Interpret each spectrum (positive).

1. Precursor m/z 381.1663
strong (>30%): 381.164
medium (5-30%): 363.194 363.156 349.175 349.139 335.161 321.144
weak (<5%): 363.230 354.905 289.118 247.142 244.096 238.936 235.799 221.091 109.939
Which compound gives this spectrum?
Neutral losses: H2O to 363.156, CH4O to 349.139, C2H4O2 to 321.144. Formula: undetermined. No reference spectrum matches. It comes off at 3.7 min.

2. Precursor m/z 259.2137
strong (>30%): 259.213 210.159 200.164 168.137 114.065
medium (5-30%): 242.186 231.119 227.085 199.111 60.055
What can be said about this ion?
Ion C12H27N4O2+, likely [M+H]+ of C12H26N4O2; structure open. Likely class: Carboxylic acids and derivatives. It comes off at 4.6 min.
Peaks:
  259.213 = precursor
  242.186 = C12H24N3O2+
  210.159 = C11H20N3O+
  200.164 = C11H22NO2+
  168.137 = C10H18NO+
  114.065 = C4H8N3O+

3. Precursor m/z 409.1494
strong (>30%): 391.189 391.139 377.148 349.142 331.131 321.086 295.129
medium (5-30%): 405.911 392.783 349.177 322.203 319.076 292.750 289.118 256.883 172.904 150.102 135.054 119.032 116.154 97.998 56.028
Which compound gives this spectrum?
Small ions: 150.102 C8H12N3+, 135.054 C7H7N2O+. Formula: undetermined. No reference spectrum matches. It comes off at 4.7 min.

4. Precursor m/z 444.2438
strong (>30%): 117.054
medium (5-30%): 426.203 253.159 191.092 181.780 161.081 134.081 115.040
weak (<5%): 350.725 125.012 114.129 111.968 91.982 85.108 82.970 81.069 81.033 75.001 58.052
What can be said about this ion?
Ion C18H38NO11+, likely [M+NH4]+ of C18H34O11; structure open. Likely class: Carboxylic acids and derivatives. A better scan would help confirm this. It comes off at 4.9 min.
Ranked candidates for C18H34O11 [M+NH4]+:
  COC(=O)COCCOCCOCCOCCOCCOCCOCC(=O)OC: 0.42
  O=C(O)CCOCCOCCOCCOCCOCCOCCOCCC(=O)O: 0.04
  something else: 0.54
Peaks:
  161.081 = C7H13O4+
  117.054 = C5H9O3+
  81.069 = C6H9+
  81.033 = C5H5O+

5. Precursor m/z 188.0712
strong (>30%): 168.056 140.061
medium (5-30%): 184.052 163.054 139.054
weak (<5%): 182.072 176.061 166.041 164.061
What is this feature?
Small ions: 139.054 C11H7+. Formula: undetermined. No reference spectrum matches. It comes off at 5.9 min.

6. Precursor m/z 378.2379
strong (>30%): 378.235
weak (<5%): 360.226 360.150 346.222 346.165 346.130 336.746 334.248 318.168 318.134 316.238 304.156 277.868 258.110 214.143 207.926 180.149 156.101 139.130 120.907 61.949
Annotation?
Neutral losses: H2O to 360.226, CO2 to 334.248. Small ions: 156.101 C8H14NO2+. Formula: undetermined. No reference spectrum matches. It comes off at 5.9 min.

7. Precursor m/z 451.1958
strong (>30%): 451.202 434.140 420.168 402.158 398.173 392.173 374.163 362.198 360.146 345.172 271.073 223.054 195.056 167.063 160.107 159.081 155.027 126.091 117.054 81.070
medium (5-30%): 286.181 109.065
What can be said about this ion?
Small ions: 160.107 C6H14N3O2+, 117.054 C5H9O3+, 109.065 C7H9O+, 81.070 C6H9+. Formula: undetermined. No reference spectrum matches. It comes off at 5.9 min.

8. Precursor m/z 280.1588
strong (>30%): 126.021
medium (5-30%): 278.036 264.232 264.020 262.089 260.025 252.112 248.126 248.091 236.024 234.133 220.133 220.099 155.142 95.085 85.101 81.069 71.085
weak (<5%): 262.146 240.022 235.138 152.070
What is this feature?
Small ions: 155.142 C10H19O+, 95.085 C7H11+, 85.101 C6H13+, 81.069 C6H9+, 71.085 C5H11+. Formula: undetermined. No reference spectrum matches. It comes off at 6.7 min.

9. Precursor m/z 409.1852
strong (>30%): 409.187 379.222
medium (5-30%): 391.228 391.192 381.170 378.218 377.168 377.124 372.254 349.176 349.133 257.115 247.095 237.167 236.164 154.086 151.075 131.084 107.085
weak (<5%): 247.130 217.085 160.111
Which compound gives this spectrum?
Small ions: 160.111 C11H14N+, 154.086 C8H12NO2+, 107.085 C8H11+. Formula: undetermined. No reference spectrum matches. It comes off at 6.7 min.

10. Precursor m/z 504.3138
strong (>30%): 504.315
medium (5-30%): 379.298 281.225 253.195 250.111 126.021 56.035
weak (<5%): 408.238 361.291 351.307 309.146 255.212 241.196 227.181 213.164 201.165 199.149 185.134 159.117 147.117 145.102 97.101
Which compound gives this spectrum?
Best ion formula, uncertain: C29H46NO4S+. This ion alone may not settle the call. It comes off at 7.4 min.
Peaks:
  504.315 = precursor
  379.298 = C27H39O+
  361.291 = C24H41S+
  351.307 = C23H43S+
  281.225 = C21H29+
  250.111 = C10H20NO4S+
  227.181 = C14H27S+
  159.117 = C12H15+
  147.117 = C11H15+
  126.021 = C2H8NO3S+
  97.101 = C7H13+

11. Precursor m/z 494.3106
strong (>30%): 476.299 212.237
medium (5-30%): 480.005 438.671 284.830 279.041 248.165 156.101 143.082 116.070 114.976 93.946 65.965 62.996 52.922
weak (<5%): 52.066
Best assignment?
Best ion formula, uncertain: C27H44NO7+. It comes off at 8.0 min.
Ranked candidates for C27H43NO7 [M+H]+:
  Zygadenine, CC1CCC2N(C1)CC1C(C(O)C(O)C3(O)C1CC14OC5(O)C(O)CCC1(C)C5CCC34)C2(C)O: 0.14
  something else: 0.86
Peaks:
  476.299 = C27H42NO6+
  212.237 = C14H30N+
  156.101 = C8H14NO2+
  116.070 = C5H10NO2+

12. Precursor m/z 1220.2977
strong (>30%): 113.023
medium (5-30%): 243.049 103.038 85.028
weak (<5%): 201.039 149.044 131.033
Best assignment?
Small ions: 113.023 C5H5O3+, 103.038 C4H7O3+, 85.028 C4H5O2+. Formula: undetermined. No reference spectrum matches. It comes off at 8.5 min.

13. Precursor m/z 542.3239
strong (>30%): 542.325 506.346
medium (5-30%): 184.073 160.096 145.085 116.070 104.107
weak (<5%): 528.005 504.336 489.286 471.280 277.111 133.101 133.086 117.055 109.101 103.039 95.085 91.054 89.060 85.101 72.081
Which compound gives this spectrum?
Neutral losses: HCl to 506.346. Small ions: 160.096 C7H14NO3+, 145.085 C7H13O3+, 116.070 C5H10NO2+, 104.107 C5H14NO+. Formula: undetermined. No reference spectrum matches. It comes off at 9.3 min.

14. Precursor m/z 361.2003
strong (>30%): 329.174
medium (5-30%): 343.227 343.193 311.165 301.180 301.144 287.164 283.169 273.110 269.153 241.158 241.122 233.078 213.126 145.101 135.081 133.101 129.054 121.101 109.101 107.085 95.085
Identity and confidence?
Ion C21H29O5+, likely [M+H]+ of C21H28O5; structure open. It comes off at 9.5 min.
Peaks:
  329.174 = C20H25O4+
  273.110 = C16H17O4+
  269.153 = C18H21O2+
  241.158 = C17H21O+
  241.122 = C16H17O2+
  213.126 = C15H17O+
  145.101 = C11H13+
  135.081 = C9H11O+
  133.101 = C10H13+
  129.054 = C6H9O3+
  121.101 = C9H13+
  109.101 = C8H13+
  107.085 = C8H11+
  95.085 = C7H11+

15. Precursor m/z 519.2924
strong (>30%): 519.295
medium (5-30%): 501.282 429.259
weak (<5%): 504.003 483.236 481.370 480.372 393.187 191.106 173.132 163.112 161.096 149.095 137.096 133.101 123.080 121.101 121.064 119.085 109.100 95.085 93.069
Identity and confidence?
Small ions: 173.132 C13H17+, 149.095 C10H13O+, 137.096 C9H13O+, 133.101 C10H13+, 123.080 C8H11O+, 121.101 C9H13+, 119.085 C9H11+, 109.100 C8H13+, 95.085 C7H11+, 93.069 C7H9+. Formula: undetermined. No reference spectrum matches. It comes off at 9.5 min.

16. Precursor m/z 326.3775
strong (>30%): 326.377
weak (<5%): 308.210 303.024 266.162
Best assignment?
Best ion formula, uncertain: C22H48N+. It comes off at 9.6 min.

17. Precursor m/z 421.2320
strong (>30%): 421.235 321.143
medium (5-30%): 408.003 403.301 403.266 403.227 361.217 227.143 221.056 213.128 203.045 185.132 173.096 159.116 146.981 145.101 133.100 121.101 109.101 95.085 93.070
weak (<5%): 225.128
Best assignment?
Small ions: 159.116 C12H15+, 121.101 C9H13+, 109.101 C8H13+, 95.085 C7H11+, 93.070 C7H9+. Formula: undetermined. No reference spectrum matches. It comes off at 9.7 min.

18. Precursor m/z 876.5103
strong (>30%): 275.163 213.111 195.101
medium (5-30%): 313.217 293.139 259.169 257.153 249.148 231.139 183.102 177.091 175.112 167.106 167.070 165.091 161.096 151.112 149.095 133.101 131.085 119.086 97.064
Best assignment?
[M+NH4]+ of C47H70O14; probably pectenotoxin 2, CC1=CC(C)CC2(C)CCC(O2)C23CCC(C)(CC(O2)C2OC(C)(CC2=O)C(O)C2CCC4(CCCC(O4)C(C)C(=O)OC4CC(C5(O)OCCC(C)C5O)OC4C=C1)O2)O3 or a near isomer. It comes off at 9.8 min.
Ranked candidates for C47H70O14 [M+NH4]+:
  pectenotoxin 2, CC1=CC(C)CC2(C)CCC(O2)C23CCC(C)(CC(O2)C2OC(C)(CC2=O)C(O)C2CCC4(CCCC(O4)C(C)C(=O)OC4CC(C5(O)OCCC(C)C5O)OC4C=C1)O2)O3: 0.33
  CC1=CC(C)CC2(C)CCC(O2)C23CCC(C)(CC(O2)C2OC(C)(CC2=O)C2OC4(CCCC(O4)C(C)C(=O)OC4CC(C5(O)OCCC(C)C5O)OC4C=C1)CCC2O)O3: 0.06
  something else: 0.61
Peaks:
  275.163 = C17H23O3+
  259.169 = C17H23O2+
  257.153 = C17H21O2+
  249.148 = C15H21O3+
  213.111 = C11H17O4+
  195.101 = C11H15O3+
  177.091 = C11H13O2+
  175.112 = C12H15O+
  167.106 = C10H15O2+
  167.070 = C9H11O3+
  165.091 = C10H13O2+
  161.096 = C11H13O+
  151.112 = C10H15O+
  149.095 = C10H13O+
  133.101 = C10H13+
  131.085 = C10H11+
  119.086 = C9H11+
  97.064 = C6H9O+

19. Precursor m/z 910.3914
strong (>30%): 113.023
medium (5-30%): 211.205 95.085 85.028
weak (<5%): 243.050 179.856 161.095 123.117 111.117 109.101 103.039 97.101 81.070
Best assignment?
Small ions: 113.023 C5H5O3+, 95.085 C7H11+, 85.028 C4H5O2+. Formula: undetermined. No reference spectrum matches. It comes off at 10.7 min.

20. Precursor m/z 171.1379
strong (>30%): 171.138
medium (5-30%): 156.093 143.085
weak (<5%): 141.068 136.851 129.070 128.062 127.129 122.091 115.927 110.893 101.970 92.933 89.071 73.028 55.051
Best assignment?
Ion C10H19O2+, likely [M+H]+ of C10H18O2; structure open. It comes off at 10.7 min.

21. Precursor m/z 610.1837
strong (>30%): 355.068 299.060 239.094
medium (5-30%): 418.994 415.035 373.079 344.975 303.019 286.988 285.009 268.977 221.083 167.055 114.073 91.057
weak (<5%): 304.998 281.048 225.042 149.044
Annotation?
Reads as siloxane background ion. It comes off at 11.2 min.

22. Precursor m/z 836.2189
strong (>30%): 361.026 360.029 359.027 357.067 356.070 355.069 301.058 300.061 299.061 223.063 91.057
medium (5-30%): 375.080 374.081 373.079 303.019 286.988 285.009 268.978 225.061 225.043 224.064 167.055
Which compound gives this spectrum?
Reads as siloxane background ion. It comes off at 12.0 min.

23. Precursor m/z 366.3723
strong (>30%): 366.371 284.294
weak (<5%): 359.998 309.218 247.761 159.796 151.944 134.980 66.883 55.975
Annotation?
Best ion formula, uncertain: C24H48NO+. It comes off at 12.2 min.
Ranked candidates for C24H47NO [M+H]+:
  N-cyclohexyloctadecanamide, CCCCCCCCCCCCCCCCCC(=O)NC1CCCCC1: 0.14
  something else: 0.86
Peaks:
  366.371 = precursor
  284.294 = C18H38NO+

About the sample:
Source given for the study: environmental samples
MS platform: LTQ Orbitrap Elite
Setting: coastal pier, diel sampling
Method: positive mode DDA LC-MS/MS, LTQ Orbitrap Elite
Material: seawater dissolved organic matter
Extract: PPL solid-phase extraction
Dataset: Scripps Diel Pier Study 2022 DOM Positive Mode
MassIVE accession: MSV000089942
